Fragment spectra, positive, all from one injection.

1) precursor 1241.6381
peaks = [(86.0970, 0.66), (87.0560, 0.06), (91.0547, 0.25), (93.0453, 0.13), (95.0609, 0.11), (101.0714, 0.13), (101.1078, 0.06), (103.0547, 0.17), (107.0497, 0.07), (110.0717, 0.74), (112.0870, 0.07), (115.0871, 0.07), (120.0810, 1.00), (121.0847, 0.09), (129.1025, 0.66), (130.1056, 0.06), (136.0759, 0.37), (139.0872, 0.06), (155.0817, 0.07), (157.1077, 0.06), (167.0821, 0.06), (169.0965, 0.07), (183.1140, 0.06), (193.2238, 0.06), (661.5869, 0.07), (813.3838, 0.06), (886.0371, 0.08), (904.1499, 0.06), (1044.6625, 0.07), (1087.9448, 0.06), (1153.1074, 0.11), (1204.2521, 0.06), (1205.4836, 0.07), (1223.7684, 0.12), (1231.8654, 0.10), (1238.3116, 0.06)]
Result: By mass alone: 139.0872 C7H11N2O+, 120.0810 C8H10N+, 115.0871 C5H11N2O+, 112.0870 C5H10N3+, 110.0717 C5H8N3+, 107.0497 C7H7O+, 103.0547 C8H7+, 101.1078 C5H13N2+, 101.0714 C4H9N2O+, 95.0609 C5H7N2+, 93.0453 C5H5N2+, 91.0547 C7H7+, 87.0560 C3H7N2O+, 86.0970 C5H12N+. It comes off at 6.1 min.

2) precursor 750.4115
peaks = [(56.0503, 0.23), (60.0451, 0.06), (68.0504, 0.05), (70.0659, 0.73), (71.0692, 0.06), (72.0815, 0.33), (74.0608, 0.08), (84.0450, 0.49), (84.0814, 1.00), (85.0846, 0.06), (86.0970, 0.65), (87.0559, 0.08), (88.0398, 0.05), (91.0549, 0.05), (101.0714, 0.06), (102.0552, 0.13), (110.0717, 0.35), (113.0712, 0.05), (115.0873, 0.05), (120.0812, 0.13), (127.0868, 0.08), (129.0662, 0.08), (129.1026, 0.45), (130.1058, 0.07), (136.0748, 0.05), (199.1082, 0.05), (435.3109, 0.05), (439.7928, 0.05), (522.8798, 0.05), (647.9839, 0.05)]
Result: By mass alone: 129.0662 C5H9N2O2+, 120.0812 C8H10N+, 110.0717 C5H8N3+, 102.0552 C4H8NO2+, 101.0714 C4H9N2O+, 87.0559 C3H7N2O+, 86.0970 C5H12N+, 84.0814 C5H10N+, 84.0450 C4H6NO+, 74.0608 C3H8NO+, 72.0815 C4H10N+, 70.0659 C4H8N+, 60.0451 C2H6NO+, 56.0503 C3H6N+. It comes off at 6.1 min.

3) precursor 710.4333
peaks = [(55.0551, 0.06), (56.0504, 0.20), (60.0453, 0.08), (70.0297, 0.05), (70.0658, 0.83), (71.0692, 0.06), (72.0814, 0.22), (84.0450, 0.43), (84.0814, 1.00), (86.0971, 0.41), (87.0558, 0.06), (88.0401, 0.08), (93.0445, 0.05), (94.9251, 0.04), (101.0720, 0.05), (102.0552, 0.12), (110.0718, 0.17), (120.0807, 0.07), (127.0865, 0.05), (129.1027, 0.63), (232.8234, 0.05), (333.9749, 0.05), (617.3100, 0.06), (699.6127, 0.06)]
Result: By mass alone: 120.0807 C8H10N+, 110.0718 C5H8N3+, 102.0552 C4H8NO2+, 101.0720 C4H9N2O+, 93.0445 C5H5N2+, 88.0401 C3H6NO2+, 87.0558 C3H7N2O+, 86.0971 C5H12N+, 84.0814 C5H10N+, 84.0450 C4H6NO+, 72.0814 C4H10N+, 70.0658 C4H8N+, 60.0453 C2H6NO+, 56.0504 C3H6N+, 55.0551 C4H7+. It comes off at 6.1 min.

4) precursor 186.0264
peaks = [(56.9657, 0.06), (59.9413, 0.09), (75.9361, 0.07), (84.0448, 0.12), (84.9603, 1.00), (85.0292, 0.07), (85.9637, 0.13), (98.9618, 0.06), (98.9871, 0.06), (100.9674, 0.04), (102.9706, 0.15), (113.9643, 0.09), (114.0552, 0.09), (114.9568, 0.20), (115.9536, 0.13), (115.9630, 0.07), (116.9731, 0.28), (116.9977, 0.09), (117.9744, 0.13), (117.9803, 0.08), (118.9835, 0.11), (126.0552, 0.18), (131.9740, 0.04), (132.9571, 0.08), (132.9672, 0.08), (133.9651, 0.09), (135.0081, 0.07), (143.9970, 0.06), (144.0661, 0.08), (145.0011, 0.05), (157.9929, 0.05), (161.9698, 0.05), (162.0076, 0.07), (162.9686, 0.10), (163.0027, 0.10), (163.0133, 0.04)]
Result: Likely inorganic or metal-containing ion. It comes off at 6.3 min.

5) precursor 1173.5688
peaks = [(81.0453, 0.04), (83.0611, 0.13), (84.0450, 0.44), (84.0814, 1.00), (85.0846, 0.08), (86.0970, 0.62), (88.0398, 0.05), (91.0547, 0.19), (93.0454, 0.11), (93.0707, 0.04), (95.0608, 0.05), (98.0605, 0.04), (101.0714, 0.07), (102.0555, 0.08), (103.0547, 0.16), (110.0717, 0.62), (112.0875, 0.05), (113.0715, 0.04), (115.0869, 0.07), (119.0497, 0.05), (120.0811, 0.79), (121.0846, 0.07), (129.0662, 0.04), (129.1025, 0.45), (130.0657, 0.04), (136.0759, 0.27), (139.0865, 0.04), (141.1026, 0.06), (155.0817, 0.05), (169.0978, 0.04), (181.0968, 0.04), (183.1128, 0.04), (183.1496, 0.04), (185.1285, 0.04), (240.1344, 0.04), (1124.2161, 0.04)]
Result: By mass alone: 120.0811 C8H10N+, 115.0869 C5H11N2O+, 112.0875 C5H10N3+, 110.0717 C5H8N3+, 103.0547 C8H7+, 102.0555 C4H8NO2+, 101.0714 C4H9N2O+, 93.0454 C5H5N2+, 91.0547 C7H7+, 86.0970 C5H12N+, 84.0814 C5H10N+, 84.0450 C4H6NO+, 83.0611 C4H7N2+. It comes off at 5.9 min.

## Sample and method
Source: Mus musculus
Instrument: Q Exactive Plus
Preparation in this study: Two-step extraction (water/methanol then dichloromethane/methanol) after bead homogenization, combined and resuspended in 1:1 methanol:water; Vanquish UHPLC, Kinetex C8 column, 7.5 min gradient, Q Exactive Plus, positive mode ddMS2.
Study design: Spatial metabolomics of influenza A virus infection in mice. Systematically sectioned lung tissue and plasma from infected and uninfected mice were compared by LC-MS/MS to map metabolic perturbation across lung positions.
Material: lung tissue
Latitude and longitude as deposited: 35.19 N, 97.44 W
Health: influenza
Method: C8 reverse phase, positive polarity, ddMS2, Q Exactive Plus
Treatment: influenza A virus infection
Extract: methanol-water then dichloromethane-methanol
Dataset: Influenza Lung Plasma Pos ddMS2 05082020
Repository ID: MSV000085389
